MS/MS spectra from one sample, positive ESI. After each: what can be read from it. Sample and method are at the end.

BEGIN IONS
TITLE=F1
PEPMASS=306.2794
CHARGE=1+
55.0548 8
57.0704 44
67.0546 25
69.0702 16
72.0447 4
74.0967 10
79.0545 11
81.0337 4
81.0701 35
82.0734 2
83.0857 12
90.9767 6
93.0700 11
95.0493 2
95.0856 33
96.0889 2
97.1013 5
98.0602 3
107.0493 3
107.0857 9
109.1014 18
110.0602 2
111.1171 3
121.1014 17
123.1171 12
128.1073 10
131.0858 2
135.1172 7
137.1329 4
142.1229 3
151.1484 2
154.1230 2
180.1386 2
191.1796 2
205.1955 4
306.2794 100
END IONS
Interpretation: A weak lead: FA 16:3 amide of isobutylamine, C20H35NO, [M+H]+. RT = 6.6 min.
Peak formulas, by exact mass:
  55.0548 C4H7+
  57.0704 C4H9+
  67.0546 C5H7+
  69.0702 C5H9+
  72.0447 C3H6NO+
  74.0967 C4H12N+
  79.0545 C6H7+
  81.0337 C5H5O+
  81.0701 C6H9+
  83.0857 C6H11+
  93.0700 C7H9+
  95.0493 C6H7O+
  95.0856 C7H11+
  97.1013 C7H13+
  98.0602 C5H8NO+
  107.0493 C7H7O+
  107.0857 C8H11+
  109.1014 C8H13+
  110.0602 C6H8NO+
  111.1171 C8H15+
  121.1014 C9H13+
  123.1171 C9H15+
  128.1073 C7H14NO+
  131.0858 C10H11+
  135.1172 C10H15+
  137.1329 C10H17+
  142.1229 C8H16NO+
  151.1484 C11H19+
  154.1230 C9H16NO+
  180.1386 C11H18NO+
  191.1796 C14H23+
  205.1955 C15H25+
  306.2794 C20H36NO+ (precursor)

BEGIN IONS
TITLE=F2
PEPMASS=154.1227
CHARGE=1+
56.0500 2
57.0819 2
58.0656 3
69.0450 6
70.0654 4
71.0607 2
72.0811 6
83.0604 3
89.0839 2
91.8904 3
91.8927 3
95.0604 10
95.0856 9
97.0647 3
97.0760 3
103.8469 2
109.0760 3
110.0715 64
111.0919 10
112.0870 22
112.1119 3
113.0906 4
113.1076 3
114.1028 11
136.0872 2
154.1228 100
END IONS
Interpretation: Best ion formula, uncertain: C9H16NO+. RT = 6.8 min

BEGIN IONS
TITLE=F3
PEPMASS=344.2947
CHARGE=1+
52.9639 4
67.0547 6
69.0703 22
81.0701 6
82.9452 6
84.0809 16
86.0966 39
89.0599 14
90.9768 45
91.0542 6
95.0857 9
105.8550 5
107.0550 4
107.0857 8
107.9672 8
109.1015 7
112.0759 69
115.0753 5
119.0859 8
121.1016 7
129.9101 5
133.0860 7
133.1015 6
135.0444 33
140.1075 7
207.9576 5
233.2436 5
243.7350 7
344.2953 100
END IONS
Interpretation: Best ion formula, uncertain: C23H38NO+. RT = 7.1 min.
Peak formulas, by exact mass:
  67.0547 C5H7+
  69.0703 C5H9+
  81.0701 C6H9+
  84.0809 C5H10N+
  86.0966 C5H12N+
  91.0542 C7H7+
  95.0857 C7H11+
  107.0857 C8H11+
  109.1015 C8H13+
  112.0759 C6H10NO+
  119.0859 C9H11+
  121.1016 C9H13+
  133.1015 C10H13+
  140.1075 C8H14NO+
  344.2953 C23H38NO+ (precursor)

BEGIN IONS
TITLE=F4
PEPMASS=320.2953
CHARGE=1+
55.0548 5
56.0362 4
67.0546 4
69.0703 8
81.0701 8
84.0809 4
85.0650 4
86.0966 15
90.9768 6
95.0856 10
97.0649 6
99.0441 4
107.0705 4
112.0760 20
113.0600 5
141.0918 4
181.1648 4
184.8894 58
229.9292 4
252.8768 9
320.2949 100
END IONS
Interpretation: Best ion formula, uncertain: C21H38NO+. RT = 7.0 min

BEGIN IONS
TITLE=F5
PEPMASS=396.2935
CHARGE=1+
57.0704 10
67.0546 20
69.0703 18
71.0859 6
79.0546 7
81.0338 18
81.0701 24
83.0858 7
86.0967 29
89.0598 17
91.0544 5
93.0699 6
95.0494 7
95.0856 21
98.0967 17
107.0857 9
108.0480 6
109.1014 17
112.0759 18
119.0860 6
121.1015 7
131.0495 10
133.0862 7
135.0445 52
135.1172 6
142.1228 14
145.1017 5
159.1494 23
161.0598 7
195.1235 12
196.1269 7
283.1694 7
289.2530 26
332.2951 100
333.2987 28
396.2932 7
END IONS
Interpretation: Formula candidates: C23H42NO2S+, score 0.84. If right, neutral C23H41NO2S, [M+H]+. Under C23H42NO2S+: peaks explained: 332.2951 C22H38NO+, 289.2530 C20H33O+, 161.0598 C10H9O2+, 145.1017 C11H13+, 142.1228 C8H16NO+, 135.1172 C10H15+, 135.0445 C8H7O2+, 131.0495 C9H7O+, 121.1015 C9H13+, 119.0860 C9H11+, 112.0759 C6H10NO+, 109.1014 C8H13+, 108.0480 C3H10NOS+, 107.0857 C8H11+, 98.0967 C6H12N+, 95.0856 C7H11+, 95.0494 C6H7O+, 93.0699 C7H9+, 91.0544 C7H7+, 86.0967 C5H12N+, 83.0858 C6H11+, 81.0701 C6H9+, 81.0338 C5H5O+, 79.0546 C6H7+, 71.0859 C5H11+, 69.0703 C5H9+, 67.0546 C5H7+, 57.0704 C4H9+. RT = 6.5 min

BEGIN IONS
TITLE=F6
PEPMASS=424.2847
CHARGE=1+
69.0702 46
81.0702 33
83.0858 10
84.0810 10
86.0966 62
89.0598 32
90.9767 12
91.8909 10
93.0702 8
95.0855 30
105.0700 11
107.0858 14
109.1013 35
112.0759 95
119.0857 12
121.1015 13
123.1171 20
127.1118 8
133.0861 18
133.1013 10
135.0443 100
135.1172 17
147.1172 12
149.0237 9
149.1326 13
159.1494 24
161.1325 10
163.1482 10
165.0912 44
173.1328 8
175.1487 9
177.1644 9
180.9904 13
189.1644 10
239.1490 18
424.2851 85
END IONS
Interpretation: Best ion formula, uncertain: C27H38NO3+. RT = 6.7 min.
Peak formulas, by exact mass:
  69.0702 C5H9+
  81.0702 C6H9+
  83.0858 C6H11+
  84.0810 C5H10N+
  86.0966 C5H12N+
  93.0702 C7H9+
  95.0855 C7H11+
  105.0700 C8H9+
  107.0858 C8H11+
  109.1013 C8H13+
  112.0759 C6H10NO+
  119.0857 C9H11+
  121.1015 C9H13+
  123.1171 C9H15+
  127.1118 C8H15O+
  133.1013 C10H13+
  135.0443 C8H7O2+
  135.1172 C10H15+
  147.1172 C11H15+
  149.0237 C8H5O3+
  149.1326 C11H17+
  161.1325 C12H17+
  163.1482 C12H19+
  165.0912 C10H13O2+
  173.1328 C13H17+
  175.1487 C13H19+
  177.1644 C13H21+
  189.1644 C14H21+
  424.2851 C27H38NO3+ (precursor)

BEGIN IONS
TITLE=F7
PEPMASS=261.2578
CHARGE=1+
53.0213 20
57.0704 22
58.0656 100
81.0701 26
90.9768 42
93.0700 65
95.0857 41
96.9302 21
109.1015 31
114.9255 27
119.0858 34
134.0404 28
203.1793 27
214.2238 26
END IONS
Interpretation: Best ion formula, uncertain: C19H33+. This spectrum alone may not be enough to confirm it. Much of the strong signal is not assigned to this ion. RT = 6.7 min

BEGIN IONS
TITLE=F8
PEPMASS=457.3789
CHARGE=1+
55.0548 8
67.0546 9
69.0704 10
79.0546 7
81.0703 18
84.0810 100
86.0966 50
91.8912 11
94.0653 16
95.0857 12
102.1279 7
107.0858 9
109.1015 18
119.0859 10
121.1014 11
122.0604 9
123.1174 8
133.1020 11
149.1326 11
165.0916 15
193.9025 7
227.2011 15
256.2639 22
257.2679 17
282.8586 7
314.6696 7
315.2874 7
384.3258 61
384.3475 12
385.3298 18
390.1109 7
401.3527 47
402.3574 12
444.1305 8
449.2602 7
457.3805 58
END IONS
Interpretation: Best ion formula, uncertain: C29H49N2O2+. RT = 6.9 min.
Peak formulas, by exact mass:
  55.0548 C4H7+
  67.0546 C5H7+
  69.0704 C5H9+
  79.0546 C6H7+
  81.0703 C6H9+
  84.0810 C5H10N+
  86.0966 C5H12N+
  94.0653 C6H8N+
  95.0857 C7H11+
  102.1279 C6H16N+
  107.0858 C8H11+
  109.1015 C8H13+
  119.0859 C9H11+
  121.1014 C9H13+
  122.0604 C7H8NO+
  123.1174 C9H15+
  133.1020 C10H13+
  149.1326 C11H17+
  165.0916 C10H13O2+
  227.2011 C14H27O2+
  256.2639 C16H34NO+
  384.3258 C26H42NO+ (C3H7NO lost)
  401.3527 C26H45N2O+ (C3H4O lost)
  457.3805 C29H49N2O2+ (precursor)

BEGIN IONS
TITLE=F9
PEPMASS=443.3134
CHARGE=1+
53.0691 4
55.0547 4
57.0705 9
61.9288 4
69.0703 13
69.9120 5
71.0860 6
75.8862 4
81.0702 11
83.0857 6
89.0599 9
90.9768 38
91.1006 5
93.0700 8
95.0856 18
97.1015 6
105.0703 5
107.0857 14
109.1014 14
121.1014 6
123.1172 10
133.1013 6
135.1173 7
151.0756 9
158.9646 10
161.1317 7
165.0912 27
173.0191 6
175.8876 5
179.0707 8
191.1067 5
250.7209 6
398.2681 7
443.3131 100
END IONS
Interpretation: Small ions: 135.1173 C10H15+, 133.1013 C10H13+, 123.1172 C9H15+, 121.1014 C9H13+, 109.1014 C8H13+, 107.0857 C8H11+, 105.0703 C8H9+, 97.1015 C7H13+, 95.0856 C7H11+, 93.0700 C7H9+, 89.0599 C4H9O2+, 83.0857 C6H11+, 81.0702 C6H9+, 71.0860 C5H11+, 69.0703 C5H9+, 57.0705 C4H9+, 55.0547 C4H7+. Possible markers: 89.0599 (polyethylene glycol unit). RT = 6.5 min

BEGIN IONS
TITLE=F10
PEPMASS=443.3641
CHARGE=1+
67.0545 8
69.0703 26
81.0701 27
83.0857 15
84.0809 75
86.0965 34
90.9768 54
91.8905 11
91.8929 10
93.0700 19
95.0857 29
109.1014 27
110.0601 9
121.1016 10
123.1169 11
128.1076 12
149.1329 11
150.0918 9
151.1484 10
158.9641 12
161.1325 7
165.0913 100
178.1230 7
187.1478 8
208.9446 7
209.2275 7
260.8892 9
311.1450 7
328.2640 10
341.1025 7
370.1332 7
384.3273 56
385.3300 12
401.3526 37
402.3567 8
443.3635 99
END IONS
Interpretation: Best ion formula, uncertain: C28H47N2O2+. RT = 6.6 min.
Peak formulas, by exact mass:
  67.0545 C5H7+
  69.0703 C5H9+
  81.0701 C6H9+
  83.0857 C6H11+
  84.0809 C5H10N+
  86.0965 C5H12N+
  93.0700 C7H9+
  95.0857 C7H11+
  109.1014 C8H13+
  110.0601 C6H8NO+
  121.1016 C9H13+
  123.1169 C9H15+
  128.1076 C7H14NO+
  149.1329 C11H17+
  150.0918 C9H12NO+
  151.1484 C11H19+
  161.1325 C12H17+
  165.0913 C10H13O2+
  178.1230 C11H16NO+
  187.1478 C14H19+
  209.2275 C15H29+
  328.2640 C22H34NO+
  384.3273 C26H42NO+ (C2H5NO lost)
  401.3526 C26H45N2O+ (C2H2O lost)
  443.3635 C28H47N2O2+ (precursor)

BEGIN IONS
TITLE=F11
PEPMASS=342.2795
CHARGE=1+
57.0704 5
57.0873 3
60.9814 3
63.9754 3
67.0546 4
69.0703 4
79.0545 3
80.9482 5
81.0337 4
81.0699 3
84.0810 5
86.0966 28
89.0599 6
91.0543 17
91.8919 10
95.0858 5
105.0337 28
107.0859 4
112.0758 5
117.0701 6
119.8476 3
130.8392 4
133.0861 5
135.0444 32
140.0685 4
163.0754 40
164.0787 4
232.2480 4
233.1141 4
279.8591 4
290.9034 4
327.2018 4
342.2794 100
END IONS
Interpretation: Small ions: 133.0861 C6H13O3+, 117.0701 C9H9+, 112.0758 C6H10NO+, 107.0859 C8H11+, 95.0858 C7H11+, 91.0543 C7H7+, 89.0599 C4H9O2+, 86.0966 C5H12N+, 84.0810 C5H10N+, 81.0699 C6H9+, 81.0337 C5H5O+, 79.0545 C6H7+, 69.0703 C5H9+, 67.0546 C5H7+, 57.0704 C4H9+. Possible markers: 91.0543 (benzyl or tropylium), 86.0966 (leucine or isoleucine immonium). RT = 6.5 min

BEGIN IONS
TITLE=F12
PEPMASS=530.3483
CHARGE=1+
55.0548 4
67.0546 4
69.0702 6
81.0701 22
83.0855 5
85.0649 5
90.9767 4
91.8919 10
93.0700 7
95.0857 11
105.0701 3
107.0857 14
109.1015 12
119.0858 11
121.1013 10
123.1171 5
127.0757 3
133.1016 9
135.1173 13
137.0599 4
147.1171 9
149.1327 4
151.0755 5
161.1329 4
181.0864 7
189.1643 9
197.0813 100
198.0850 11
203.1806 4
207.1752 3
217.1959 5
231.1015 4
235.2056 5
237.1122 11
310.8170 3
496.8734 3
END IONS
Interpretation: Best ion formula, uncertain: C31H48NO6+. RT = 6.8 min.
Peak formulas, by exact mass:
  55.0548 C4H7+
  69.0702 C5H9+
  81.0701 C6H9+
  83.0855 C6H11+
  85.0649 C5H9O+
  93.0700 C7H9+
  95.0857 C7H11+
  107.0857 C8H11+
  109.1015 C8H13+
  119.0858 C9H11+
  121.1013 C9H13+
  123.1171 C9H15+
  133.1016 C10H13+
  135.1173 C10H15+
  147.1171 C11H15+
  149.1327 C11H17+
  151.0755 C9H11O2+
  161.1329 C12H17+
  181.0864 C10H13O3+
  189.1643 C14H21+
  197.0813 C10H13O4+
  217.1959 C16H25+
  231.1015 C14H15O3+
  235.2056 C16H27O+
  237.1122 C13H17O4+

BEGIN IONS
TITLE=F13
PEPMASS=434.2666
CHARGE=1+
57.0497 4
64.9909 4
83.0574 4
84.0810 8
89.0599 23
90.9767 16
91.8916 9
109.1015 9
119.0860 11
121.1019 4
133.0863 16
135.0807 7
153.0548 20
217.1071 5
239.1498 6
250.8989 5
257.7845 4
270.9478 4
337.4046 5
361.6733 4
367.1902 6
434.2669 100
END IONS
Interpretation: [M+Na]+ of C26H37NO3; probably Brachystamide b, CC(C)CNC(=O)C=CC=CCCCCCCCCC=Cc1ccc2c(c1)OCO2 or a near isomer. Class: Benzodioxoles. This ion alone may not settle the call. RT = 6.6 min.
Peak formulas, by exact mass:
  84.0810 C5H10N+
  109.1015 C8H13+
  119.0860 C9H11+
  121.1019 C9H13+
  135.0807 C9H11O+
  153.0548 C8H9O3+
  217.1071 C11H16NNaO2+•
  434.2669 C26H37NNaO3+ (precursor)

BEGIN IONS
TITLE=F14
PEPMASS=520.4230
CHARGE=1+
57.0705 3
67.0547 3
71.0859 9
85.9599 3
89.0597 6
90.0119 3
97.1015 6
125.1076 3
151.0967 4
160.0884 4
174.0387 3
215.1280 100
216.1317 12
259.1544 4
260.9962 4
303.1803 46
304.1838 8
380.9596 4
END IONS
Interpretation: Best ion formula, uncertain: C28H58NO7+. RT = 7.0 min.
Peak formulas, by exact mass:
  71.0859 C5H11+
  97.1015 C7H13+
  151.0967 C6H15O4+
  215.1280 C11H19O4+
  259.1544 C13H23O5+

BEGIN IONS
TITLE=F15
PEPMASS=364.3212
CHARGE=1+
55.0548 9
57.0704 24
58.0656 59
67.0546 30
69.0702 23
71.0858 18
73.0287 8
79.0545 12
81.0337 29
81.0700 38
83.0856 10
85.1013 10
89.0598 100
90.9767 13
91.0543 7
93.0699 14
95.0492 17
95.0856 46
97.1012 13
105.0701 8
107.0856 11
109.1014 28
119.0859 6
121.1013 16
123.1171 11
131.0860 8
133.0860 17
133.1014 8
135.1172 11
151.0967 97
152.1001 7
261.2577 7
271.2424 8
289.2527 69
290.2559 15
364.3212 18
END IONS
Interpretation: Small ions: 151.0967 C6H15O4+, 135.1172 C10H15+, 133.1014 C10H13+, 133.0860 C6H13O3+, 131.0860 C10H11+, 123.1171 C9H15+, 121.1013 C9H13+, 119.0859 C9H11+, 109.1014 C8H13+, 107.0856 C8H11+, 105.0701 C8H9+, 97.1012 C7H13+, 95.0856 C7H11+, 95.0492 C6H7O+, 93.0699 C7H9+, 91.0543 C7H7+, 89.0598 C4H9O2+, 85.1013 C6H13+, 83.0856 C6H11+, 81.0700 C6H9+, 81.0337 C5H5O+, 79.0545 C6H7+, 73.0287 C3H5O2+, 71.0858 C5H11+, 69.0702 C5H9+, 67.0546 C5H7+, 58.0656 C3H8N+, 57.0704 C4H9+, 55.0548 C4H7+. Possible markers: 133.0860 (polyethylene glycol unit), 89.0598 (polyethylene glycol unit). RT = 6.8 min

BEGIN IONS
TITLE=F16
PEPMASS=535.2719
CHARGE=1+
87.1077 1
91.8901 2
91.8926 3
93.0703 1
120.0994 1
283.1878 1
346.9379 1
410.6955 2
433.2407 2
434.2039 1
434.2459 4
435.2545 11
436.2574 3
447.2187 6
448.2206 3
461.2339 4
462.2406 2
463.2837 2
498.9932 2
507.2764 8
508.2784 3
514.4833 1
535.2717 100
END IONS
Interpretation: Neutral losses: CO to 507.2764. Small ions: 93.0703 C7H9+. RT = 7.1 min

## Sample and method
Organism: Homo sapiens
Acquired on: Q Exactive
Study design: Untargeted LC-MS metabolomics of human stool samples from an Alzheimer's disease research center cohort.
Material: stool
Title: U19 Stanford ADRC Samples
Tags: metabolomics, stool samples
MassIVE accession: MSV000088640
